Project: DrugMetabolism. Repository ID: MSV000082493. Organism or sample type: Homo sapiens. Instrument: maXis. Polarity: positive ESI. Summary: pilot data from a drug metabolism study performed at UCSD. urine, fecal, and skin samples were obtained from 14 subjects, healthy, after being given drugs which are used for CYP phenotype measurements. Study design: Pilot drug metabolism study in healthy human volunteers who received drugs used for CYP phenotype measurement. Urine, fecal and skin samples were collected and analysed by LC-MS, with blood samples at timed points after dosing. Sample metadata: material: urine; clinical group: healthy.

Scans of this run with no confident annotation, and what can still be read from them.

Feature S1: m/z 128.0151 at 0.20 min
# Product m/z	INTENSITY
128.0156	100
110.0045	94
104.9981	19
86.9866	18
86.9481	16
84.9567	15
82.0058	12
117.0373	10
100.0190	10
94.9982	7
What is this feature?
[M+H]+ of C5H5NOS; best candidate, uncertain: Pyrithione, On1ccccc1=S.

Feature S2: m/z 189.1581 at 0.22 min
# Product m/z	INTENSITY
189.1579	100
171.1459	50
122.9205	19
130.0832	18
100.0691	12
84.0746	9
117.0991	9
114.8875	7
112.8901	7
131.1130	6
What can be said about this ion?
Ion formula probably C9H21N2O2+.

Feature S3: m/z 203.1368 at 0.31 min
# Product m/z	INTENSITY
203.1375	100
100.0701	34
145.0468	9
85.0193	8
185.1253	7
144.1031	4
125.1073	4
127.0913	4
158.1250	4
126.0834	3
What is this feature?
Ion C9H19N2O3+, likely [M+H]+ of C9H18N2O3; structure open.

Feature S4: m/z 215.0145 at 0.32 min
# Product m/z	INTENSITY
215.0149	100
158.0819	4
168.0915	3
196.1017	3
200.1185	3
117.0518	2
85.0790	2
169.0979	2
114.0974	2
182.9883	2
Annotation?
Ion formula probably C6H8NaO7+. This ion alone may not settle the call.

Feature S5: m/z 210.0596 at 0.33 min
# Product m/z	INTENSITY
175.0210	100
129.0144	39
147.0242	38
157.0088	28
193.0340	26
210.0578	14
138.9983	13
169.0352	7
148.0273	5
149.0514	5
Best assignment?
Ion formula probably C6H12NO7+. This ion alone may not settle the call.

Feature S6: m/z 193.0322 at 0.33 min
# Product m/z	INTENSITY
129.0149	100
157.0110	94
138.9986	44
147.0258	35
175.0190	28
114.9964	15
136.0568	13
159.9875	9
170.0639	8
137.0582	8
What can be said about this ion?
Ion formula C6H9O7+; adduct and structure open. A better scan would help confirm this.

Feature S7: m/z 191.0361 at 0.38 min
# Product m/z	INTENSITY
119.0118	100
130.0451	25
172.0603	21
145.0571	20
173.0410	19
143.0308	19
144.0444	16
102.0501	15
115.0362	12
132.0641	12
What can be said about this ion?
Ion formula probably C7H11O4S+. This ion alone may not settle the call. (p = 0.87)

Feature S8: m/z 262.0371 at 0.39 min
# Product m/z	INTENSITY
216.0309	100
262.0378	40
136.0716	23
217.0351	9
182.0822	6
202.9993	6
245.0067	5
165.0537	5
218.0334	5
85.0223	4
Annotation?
Likely tyrosine O-sulfate, NC(Cc1ccc(OS(=O)(=O)O)cc1)C(=O)O (C9H11NO6S, [M+H]+). (p = 0.72).
Peak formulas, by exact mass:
m/z 262.0378 precursor
m/z 216.0309 C8H10NO4S+ (loss of CH2O2)
m/z 202.9993 C7H7O5S+ (loss of C2H5NO)
m/z 182.0822 C9H12NO3+ (loss of SO3)
m/z 165.0537 C9H9O3+ (loss of H3NO3S)
Candidates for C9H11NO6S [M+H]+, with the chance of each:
tyrosine O-sulfate, NC(Cc1ccc(OS(=O)(=O)O)cc1)C(=O)O, p=72%
other, p=28%

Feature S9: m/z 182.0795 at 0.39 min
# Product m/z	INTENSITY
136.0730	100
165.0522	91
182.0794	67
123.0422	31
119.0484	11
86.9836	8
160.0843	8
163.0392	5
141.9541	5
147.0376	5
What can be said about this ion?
Ion formula C9H12NO3+; adduct and structure open. Likely class: Carboxylic acids and derivatives. A better scan would help confirm this. (p = 0.98).
Peak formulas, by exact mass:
m/z 182.0794 precursor
m/z 165.0522 C9H9O3+ (loss of NH3)
m/z 123.0422 C7H7O2+ (loss of C2H5NO)
m/z 119.0484 C8H7O+ (loss of CH5NO2)

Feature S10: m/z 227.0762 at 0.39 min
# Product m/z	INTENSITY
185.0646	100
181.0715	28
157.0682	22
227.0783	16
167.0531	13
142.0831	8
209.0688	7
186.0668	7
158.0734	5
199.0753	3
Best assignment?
[M+H]+ of C8H10N4O4; best candidate, uncertain: 5-Acetylamino-6-formylamino-3-methyluracil, CC(=O)Nc1c(NC=O)[nH]c(=O)n(C)c1=O. A better scan would help confirm this. (p = 0.54).
Peak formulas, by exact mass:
m/z 227.0783 precursor
m/z 185.0646 C6H9N4O3+ (loss of C2H2O)
m/z 181.0715 C7H9N4O2+ (loss of CH2O2)
Candidates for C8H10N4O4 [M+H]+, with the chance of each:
5-Acetylamino-6-formylamino-3-methyluracil, CC(=O)Nc1c(NC=O)[nH]c(=O)n(C)c1=O, p=54%
CC(=O)Nc1[nH]c(=O)n(C)c(=O)c1NC=O, p=5%
other, p=41%

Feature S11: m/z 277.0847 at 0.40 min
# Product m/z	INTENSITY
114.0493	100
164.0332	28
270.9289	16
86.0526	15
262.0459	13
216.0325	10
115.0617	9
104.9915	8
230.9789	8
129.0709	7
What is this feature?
Ion C10H17N2O5S+, likely [M+H]+ of C10H16N2O5S; structure open. Likely class: Carboxylic acids and derivatives. A better scan would help confirm this. (p = 0.77).
Peak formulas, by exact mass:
m/z 216.0325 C8H10NO4S+ (loss of C2H7NO)
m/z 164.0332 C8H6NO3+
m/z 129.0709 C10H9+

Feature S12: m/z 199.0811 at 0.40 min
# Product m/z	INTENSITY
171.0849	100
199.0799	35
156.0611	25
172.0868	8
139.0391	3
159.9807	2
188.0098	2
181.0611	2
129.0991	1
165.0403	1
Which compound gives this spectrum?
Ion formula C7H11N4O3+; adduct and structure open. A better scan would help confirm this.

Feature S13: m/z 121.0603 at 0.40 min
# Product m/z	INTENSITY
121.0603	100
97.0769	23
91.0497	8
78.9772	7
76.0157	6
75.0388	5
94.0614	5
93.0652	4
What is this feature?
Ion formula probably C3H9N2O3+. A better scan would help confirm this.

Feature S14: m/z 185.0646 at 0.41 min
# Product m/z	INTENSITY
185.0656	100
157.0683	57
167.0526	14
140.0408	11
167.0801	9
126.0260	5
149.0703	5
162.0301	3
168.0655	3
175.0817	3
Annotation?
Ion formula C6H9N4O3+; adduct and structure open. Possibly formed in the source.

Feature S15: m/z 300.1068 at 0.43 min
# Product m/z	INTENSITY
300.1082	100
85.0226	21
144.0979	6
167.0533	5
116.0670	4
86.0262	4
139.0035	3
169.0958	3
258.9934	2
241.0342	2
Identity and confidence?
Ion formula probably C13H18NO7+. A better scan would help confirm this.
